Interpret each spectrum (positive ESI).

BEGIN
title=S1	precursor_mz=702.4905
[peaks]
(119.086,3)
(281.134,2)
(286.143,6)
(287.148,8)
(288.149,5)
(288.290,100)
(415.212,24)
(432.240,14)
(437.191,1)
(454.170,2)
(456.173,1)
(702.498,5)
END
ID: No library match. Candidate ion formulas, none certain: C34H73NO11P+ (89% of fragment height); C41H68NO8+ (89% of fragment height); C39H69NNaO8+ (89% of fragment height). Eluted at 0.6 min.

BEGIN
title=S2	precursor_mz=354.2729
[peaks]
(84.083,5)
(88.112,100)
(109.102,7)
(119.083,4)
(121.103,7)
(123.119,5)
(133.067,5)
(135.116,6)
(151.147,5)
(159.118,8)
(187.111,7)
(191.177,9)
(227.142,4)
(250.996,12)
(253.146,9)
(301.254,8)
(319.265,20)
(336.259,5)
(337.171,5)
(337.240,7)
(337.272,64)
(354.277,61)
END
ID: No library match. Candidate ion formulas, none certain: C19H36N3O3+ (66% of fragment height). The first would be C19H35N3O3 as [M+H]+. If C19H36N3O3+: peaks explained: 191.177 C9H23N2O2+, 159.118 C12H15+, 151.147 C11H19+, 135.116 C10H15+, 121.103 C9H13+, 119.083 C4H11N2O2+, 109.102 C8H13+, 88.112 C5H14N+. Eluted at 1.1 min.

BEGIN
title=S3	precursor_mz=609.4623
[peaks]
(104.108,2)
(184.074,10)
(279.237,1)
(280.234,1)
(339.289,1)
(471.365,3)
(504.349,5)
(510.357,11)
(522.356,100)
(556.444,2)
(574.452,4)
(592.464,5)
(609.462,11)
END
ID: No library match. Candidate ion formulas, none certain: C38H61N2O4+ (80% of fragment height). Eluted at 1.8 min.

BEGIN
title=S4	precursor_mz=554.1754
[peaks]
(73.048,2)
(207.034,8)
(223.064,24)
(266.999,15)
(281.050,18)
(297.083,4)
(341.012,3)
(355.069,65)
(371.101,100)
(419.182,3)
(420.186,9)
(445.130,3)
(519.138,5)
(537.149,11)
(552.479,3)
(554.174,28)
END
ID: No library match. No confident formula. Neutral losses: NH3 to 537.149. Eluted at 3.0 min.

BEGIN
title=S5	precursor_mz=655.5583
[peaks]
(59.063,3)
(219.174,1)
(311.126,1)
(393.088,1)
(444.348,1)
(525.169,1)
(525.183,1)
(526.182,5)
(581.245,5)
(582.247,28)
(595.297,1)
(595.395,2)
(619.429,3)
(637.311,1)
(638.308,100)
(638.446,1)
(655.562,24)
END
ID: Tentative composition C38H75N2O6+. This ion alone may not settle the call. Some main peaks are unassigned, so the spectrum may be mixed. Eluted at 3.1 min.

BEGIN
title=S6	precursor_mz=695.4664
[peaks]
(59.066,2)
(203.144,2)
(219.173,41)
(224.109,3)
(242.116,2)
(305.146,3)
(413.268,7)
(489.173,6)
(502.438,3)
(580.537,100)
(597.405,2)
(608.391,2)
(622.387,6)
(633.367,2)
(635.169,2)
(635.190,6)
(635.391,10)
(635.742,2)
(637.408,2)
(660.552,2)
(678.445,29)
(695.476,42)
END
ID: Tentative composition C40H63N4O6+. Eluted at 4.0 min.

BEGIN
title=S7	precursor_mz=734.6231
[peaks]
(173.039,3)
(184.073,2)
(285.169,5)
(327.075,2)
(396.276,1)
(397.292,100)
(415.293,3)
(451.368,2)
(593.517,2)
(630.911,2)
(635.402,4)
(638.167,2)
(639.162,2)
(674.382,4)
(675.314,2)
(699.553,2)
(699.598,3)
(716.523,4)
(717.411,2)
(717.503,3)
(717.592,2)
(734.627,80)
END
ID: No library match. Candidate ion formulas, none certain: C45H84NO6+ (61% of fragment height). Eluted at 4.5 min.

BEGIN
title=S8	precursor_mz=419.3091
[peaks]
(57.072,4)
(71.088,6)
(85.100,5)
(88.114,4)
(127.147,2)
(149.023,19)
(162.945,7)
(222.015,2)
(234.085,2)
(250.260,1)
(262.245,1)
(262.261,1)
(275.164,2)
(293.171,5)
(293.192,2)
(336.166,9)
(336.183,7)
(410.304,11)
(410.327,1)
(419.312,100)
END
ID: Tentative composition C24H44NaO4+. This scan alone may not settle the call. Eluted at 7.5 min.

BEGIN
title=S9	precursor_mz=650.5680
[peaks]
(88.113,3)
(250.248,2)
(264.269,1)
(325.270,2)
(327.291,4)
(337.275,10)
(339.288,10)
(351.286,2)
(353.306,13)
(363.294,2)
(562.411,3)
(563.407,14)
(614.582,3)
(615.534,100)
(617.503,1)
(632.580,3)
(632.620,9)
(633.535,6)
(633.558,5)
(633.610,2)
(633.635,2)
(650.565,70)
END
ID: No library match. Candidate ion formulas, none certain: C40H76NO5+ (55% of fragment height). Neutral losses: H2O + NH3 to 615.534. Eluted at 8.0 min.

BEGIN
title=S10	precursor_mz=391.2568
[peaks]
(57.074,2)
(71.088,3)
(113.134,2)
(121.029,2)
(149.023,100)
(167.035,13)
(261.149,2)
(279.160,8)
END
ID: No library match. Candidate ion formulas, none certain: C22H35N2O4+ (87% of fragment height). Eluted at 8.7 min.

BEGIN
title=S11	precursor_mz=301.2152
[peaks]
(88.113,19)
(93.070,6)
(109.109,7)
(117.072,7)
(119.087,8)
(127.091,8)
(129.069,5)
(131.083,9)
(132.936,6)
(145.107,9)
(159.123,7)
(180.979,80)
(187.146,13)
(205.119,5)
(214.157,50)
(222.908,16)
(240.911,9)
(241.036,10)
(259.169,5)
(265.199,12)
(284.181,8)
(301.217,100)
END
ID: Tentative composition C20H29O2+. Some main peaks are unassigned, so the spectrum may be mixed. Eluted at 9.0 min.

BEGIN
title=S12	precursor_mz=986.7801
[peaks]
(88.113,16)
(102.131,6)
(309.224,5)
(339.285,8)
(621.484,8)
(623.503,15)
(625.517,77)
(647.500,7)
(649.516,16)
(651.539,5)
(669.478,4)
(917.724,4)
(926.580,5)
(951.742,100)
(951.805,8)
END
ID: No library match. No confident formula. Neutral losses: H2O + NH3 to 951.742. Small ions: 88.113 C5H14N+. Eluted at 9.0 min.

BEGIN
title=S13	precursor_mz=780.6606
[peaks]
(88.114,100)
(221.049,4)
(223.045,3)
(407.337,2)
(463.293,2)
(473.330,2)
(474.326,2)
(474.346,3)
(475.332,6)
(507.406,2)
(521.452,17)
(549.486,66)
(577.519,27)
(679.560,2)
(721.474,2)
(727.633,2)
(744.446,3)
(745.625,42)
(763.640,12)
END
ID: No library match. No confident formula. Neutral losses: NH3 to 763.640, H2O + NH3 to 745.625. Small ions: 88.114 C5H14N+. Eluted at 9.1 min.

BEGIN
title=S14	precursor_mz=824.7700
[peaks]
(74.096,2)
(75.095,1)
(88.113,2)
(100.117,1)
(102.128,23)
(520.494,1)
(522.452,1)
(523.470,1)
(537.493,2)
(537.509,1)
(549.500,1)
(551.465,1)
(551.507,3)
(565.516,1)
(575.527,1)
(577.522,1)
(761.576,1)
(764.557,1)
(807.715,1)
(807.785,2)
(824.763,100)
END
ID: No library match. No confident formula. Small ions: 102.128 C6H16N+, 88.113 C5H14N+, 74.096 C4H12N+. Eluted at 9.8 min.

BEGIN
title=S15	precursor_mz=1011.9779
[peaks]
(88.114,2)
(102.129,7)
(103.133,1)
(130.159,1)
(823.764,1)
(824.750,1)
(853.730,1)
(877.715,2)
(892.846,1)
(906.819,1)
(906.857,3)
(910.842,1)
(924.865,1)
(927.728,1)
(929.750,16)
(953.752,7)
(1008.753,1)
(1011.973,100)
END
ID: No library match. No confident formula. Small ions: 130.159 C8H20N+, 102.129 C6H16N+. Eluted at 10.3 min.

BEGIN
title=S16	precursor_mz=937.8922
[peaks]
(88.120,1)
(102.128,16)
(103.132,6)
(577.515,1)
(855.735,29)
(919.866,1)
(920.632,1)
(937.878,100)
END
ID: Tentative composition C58H117N2O6+. This ion alone may not settle the call. Eluted at 10.6 min.

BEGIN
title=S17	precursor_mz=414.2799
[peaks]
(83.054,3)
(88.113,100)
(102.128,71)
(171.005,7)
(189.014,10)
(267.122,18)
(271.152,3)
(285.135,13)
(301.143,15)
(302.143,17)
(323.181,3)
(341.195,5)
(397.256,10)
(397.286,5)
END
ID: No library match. No confident formula. Small ions: 102.128 C6H16N+, 88.113 C5H14N+. Eluted at 11.1 min.

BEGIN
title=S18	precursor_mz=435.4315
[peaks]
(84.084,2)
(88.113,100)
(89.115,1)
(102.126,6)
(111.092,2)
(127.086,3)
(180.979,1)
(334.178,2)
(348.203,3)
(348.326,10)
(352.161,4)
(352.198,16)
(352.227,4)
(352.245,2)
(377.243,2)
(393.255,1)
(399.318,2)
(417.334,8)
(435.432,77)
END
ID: Tentative composition C28H55N2O+. Confidence 0.84. Eluted at 13.8 min.
Assigned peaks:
- 88.113 C5H14N+
- 348.326 C23H42NO+ (loss of C5H13N)
- 435.432 C28H55N2O+ (precursor)

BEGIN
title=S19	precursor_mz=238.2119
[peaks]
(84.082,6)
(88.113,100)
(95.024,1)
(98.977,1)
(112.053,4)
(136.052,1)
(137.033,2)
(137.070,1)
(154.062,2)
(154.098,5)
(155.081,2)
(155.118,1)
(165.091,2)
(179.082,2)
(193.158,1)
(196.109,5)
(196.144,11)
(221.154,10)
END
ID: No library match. No confident formula. Small ions: 88.113 C5H14N+. Eluted at 14.4 min.

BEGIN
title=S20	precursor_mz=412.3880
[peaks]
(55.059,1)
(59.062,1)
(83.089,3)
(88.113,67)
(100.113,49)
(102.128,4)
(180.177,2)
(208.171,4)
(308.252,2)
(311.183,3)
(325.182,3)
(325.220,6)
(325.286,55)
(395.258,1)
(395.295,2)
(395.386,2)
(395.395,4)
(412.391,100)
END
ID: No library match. Candidate ion formulas, none certain: C24H50N3O2+ (63% of fragment height). Small ions: 102.128 C6H16N+, 100.113 C6H14N+, 88.113 C5H14N+. Eluted at 18.5 min.

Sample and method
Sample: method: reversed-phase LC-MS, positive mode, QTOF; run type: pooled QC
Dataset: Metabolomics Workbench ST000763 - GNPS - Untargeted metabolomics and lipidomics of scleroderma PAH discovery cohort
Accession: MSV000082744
